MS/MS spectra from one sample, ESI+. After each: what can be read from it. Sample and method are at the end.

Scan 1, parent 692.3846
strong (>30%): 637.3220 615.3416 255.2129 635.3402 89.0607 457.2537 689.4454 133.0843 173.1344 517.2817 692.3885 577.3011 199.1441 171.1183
Tentative composition C33H58NO14+. This scan alone may not settle the call. Eluted at 6.0 min.

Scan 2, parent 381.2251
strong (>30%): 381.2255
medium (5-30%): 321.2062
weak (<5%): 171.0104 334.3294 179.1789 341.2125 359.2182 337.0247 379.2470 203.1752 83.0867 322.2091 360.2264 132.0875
Tentative composition C19H34NaO6+. This scan alone may not settle the call. Eluted at 6.0 min.

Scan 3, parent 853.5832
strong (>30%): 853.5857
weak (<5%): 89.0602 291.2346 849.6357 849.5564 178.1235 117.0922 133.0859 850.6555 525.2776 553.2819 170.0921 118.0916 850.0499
Tentative composition C42H86NaO15+. Another ion of the same compound would help confirm this. Eluted at 6.0 min.

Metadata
Species: Homo sapiens
Acquired on: maXis
Preparation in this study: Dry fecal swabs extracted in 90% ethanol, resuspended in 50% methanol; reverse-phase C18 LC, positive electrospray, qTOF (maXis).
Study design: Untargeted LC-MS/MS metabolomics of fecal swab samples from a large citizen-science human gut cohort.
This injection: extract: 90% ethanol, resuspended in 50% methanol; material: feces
Project: AmericanGut3K dataset
Accession: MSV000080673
